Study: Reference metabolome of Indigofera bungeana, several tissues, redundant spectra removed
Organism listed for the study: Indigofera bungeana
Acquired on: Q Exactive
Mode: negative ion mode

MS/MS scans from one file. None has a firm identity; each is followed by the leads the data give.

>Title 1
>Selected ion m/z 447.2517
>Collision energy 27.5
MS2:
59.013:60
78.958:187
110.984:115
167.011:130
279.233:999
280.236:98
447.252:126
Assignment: Tentatively CCCCCC=CCC=CCCCCCCCC(=O)OCC(O)COP(=O)(O)OC or a related isomer (C22H41O7P, [M-H]-). (p = 0.52).
Chance of each structure for C22H41O7P [M-H]-: 0.41 CCCCCC=CCC=CCCCCCCCC(=O)OCC(O)COP(=O)(O)OC | 0.05 CCCCCC=CCC=CCCCCCCCC(=O)OC(CO)COP(=O)(O)OC (in silico) | 0.54 other
Fragment ions: 167.011 = C4H8O5P- | 279.233 = C18H31O2- | 447.252 = C22H40O7P- (precursor)

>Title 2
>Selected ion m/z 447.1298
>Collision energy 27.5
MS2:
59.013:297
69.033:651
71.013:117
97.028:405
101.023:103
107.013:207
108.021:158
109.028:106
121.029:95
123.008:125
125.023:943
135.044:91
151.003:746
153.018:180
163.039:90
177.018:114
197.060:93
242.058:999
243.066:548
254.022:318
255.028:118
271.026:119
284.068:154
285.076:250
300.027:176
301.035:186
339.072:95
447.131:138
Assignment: Tentative composition C22H23O10-. The call may need more than this one scan.

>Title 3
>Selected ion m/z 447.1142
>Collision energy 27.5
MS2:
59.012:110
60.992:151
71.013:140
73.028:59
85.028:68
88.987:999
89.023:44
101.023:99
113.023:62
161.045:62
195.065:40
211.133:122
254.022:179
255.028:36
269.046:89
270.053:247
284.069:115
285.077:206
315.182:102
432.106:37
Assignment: C18H23O13-; most likely C18H24O13 as [M-H]-. No structure assigned.

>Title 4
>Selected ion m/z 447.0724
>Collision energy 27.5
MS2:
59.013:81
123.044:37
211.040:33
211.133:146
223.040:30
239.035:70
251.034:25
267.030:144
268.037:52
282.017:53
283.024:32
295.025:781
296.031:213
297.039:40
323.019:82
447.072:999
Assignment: [M-H]- of C24H16O9, probably Mururin A, O=c1cc2oc3cc4c(c5oc(O)cc(c2cc1O)c35)CC(O)C(c1ccc(O)c(O)c1)O4. (p = 0.75).
Chance of each structure for C24H16O9 [M-H]-: 0.75 Mururin A, O=c1cc2oc3cc4c(c5oc(O)cc(c2cc1O)c35)CC(O)C(c1ccc(O)c(O)c1)O4 | 0.25 other
Fragment ions: 211.040 = C13H7O3- | 447.072 = C24H15O9- (precursor)

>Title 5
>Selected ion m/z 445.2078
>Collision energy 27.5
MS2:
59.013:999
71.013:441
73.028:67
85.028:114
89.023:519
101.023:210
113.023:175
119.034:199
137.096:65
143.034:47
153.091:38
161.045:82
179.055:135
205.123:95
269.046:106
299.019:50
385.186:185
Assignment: Tentative composition C21H33O10-. The call may need more than this one scan.

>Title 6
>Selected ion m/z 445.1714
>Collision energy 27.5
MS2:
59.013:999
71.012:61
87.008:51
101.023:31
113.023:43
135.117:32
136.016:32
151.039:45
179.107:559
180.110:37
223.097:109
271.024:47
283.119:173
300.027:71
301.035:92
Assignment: C20H29O11-; most likely C20H30O11 as [M-H]-. No structure assigned.

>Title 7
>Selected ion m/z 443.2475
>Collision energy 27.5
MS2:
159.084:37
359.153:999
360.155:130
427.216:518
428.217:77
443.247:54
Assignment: Ranked ion formulas (unconfirmed): C23H39O6S- (64% of fragment height). Top candidate: [M-H]- of C23H40O6S. Under C23H39O6S-: fragments: 427.216 C22H35O6S-, 359.153 C17H27O6S-.

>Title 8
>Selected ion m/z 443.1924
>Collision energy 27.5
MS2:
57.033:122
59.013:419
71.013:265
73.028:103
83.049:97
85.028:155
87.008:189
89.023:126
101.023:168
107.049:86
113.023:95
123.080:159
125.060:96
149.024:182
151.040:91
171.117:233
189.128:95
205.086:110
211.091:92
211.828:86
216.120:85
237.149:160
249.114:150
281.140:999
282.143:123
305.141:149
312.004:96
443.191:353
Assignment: Mass differences fit C6H10O5 to 281.140. Low-mass fragments fit 151.040 C8H7O3-.

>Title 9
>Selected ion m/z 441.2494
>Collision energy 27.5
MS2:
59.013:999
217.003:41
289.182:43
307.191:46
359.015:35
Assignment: Tentative composition C23H37O8-.

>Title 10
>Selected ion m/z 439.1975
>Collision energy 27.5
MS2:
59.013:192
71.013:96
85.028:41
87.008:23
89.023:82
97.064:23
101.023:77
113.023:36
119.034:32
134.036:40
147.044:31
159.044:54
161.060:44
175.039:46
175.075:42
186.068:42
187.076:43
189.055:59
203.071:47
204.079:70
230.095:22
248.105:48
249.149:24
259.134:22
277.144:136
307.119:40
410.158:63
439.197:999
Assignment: Mass differences fit C6H10O5 to 277.144, C6H12O6 to 259.134.

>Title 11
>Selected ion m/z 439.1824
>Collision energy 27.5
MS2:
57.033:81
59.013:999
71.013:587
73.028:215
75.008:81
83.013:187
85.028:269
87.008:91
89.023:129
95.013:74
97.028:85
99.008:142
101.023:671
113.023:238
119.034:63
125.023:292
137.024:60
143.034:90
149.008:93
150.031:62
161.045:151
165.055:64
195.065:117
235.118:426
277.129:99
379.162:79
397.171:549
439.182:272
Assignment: C18H31O12-; most likely C18H32O12 as [M-H]-. No structure assigned.

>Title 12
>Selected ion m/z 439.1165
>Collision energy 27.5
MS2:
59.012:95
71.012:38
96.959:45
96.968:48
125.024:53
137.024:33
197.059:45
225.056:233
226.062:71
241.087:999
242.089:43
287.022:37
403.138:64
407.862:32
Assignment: [M+Cl]- of C21H24O8; probably Pinostilbenoside, COc1cc(O)cc(C=Cc2ccc(OC3OC(CO)C(O)C(O)C3O)cc2)c1 or a near isomer. Likely class: Stilbenes. (p = 0.78).
Chance of each structure for C21H24O8 [M+Cl]-: 0.18 Desoxyrhaponticin, COc1ccc(C=Cc2cc(O)cc(OC3OC(CO)C(O)C(O)C3O)c2)cc1 | 0.10 Pinostilbenoside, COc1cc(O)cc(C=Cc2ccc(OC3OC(CO)C(O)C(O)C3O)cc2)c1 | 0.04 5-O-methyl-(E)-resveratrol 3-O-glucopyranoside, COc1cc(C=Cc2ccc(O)cc2)cc(OC2OC(CO)C(O)C(O)C2O)c1 | 0.68 other
Fragment ions: 125.024 = C6H5O3- | 197.059 = C7H14ClO4- | 225.056 = C14H9O3- | 241.087 = C15H13O3-

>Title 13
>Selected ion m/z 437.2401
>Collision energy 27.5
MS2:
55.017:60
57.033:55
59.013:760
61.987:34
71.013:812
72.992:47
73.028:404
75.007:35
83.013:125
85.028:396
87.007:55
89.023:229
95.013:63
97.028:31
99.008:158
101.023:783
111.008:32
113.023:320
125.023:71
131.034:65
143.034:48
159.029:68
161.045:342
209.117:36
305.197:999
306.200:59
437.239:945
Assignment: Mass differences fit C5H8O4 to 305.197. Ranked ion formulas (unconfirmed): C21H33N4O6- (97% of fragment height).

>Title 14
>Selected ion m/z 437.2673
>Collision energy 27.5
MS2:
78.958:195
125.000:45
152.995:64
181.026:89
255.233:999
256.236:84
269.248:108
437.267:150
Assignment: Ranked ion formulas (unconfirmed): C21H42O7P- (42% of fragment height). Top candidate: [M-H]- of C21H43O7P. Under C21H42O7P-: fragments: 269.248 C17H33O2-, 255.233 C16H31O2-. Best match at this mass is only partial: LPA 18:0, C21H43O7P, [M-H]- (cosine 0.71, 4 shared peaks).

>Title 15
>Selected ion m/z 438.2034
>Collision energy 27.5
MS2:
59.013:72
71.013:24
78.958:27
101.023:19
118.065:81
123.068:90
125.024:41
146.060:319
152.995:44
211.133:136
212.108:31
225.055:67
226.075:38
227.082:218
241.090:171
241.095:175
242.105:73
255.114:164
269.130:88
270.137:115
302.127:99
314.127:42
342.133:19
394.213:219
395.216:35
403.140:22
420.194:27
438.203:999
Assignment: Tentative composition C24H28N3O5-. (p = 0.63).
Fragment ions: 125.024 = C6H5O3- | 146.060 = C9H8NO- | 211.133 = C12H19O3- | 212.108 = C14H14NO- | 225.055 = C12H7N3O2-• | 226.075 = C13H10N2O2-• | 227.082 = C13H11N2O2- | 241.090 = C18H11N-• | 241.095 = C11H15NO5-• | 255.114 = C15H15N2O2- | 269.130 = C16H17N2O2- | 270.137 = C16H18N2O2-• | 302.127 = C16H18N2O4-• | 314.127 = C17H18N2O4-• | 394.213 = C23H28N3O3- | 420.194 = C24H26N3O4- | 438.203 = C24H28N3O5- (precursor)

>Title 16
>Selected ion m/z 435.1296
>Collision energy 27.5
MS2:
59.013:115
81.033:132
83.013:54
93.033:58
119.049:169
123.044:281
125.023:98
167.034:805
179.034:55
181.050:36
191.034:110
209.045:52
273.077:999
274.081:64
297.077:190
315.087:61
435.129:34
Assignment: Tentative composition C21H23O10-. The call may need more than this one scan. (p = 0.65).
Chance of each structure for C21H24O10 [M-H]-: 0.12 O=C(O)c1c(O)cccc1CCc1ccc(O)c(OC2OC(CO)C(O)C(O)C2O)c1 | 0.88 other
Fragment ions: 167.034 = C8H7O4- | 179.034 = C9H7O4- | 191.034 = C10H7O4- | 209.045 = C10H9O5- | 273.077 = C15H13O5- | 297.077 = C17H13O5- | 315.087 = C17H15O6- | 435.129 = C21H23O10- (precursor)

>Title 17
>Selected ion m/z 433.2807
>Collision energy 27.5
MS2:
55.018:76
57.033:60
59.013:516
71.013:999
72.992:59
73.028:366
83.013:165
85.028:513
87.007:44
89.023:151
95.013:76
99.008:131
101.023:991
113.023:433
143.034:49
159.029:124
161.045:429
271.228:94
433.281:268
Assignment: C22H41O8-; most likely C22H42O8 as [M-H]-. No structure assigned.

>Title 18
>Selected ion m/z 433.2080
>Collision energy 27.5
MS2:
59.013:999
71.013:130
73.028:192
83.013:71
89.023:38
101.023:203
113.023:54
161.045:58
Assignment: Tentative composition C20H33O10-. The call may need more than this one scan.

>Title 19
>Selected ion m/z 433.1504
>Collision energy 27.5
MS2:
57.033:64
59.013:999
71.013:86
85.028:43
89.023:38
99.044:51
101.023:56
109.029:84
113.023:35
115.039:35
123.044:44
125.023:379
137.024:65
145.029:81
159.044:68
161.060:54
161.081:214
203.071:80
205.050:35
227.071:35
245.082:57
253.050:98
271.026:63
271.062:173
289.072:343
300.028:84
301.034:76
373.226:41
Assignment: C22H25O9-; most likely C22H26O9 as [M-H]-. No structure assigned.
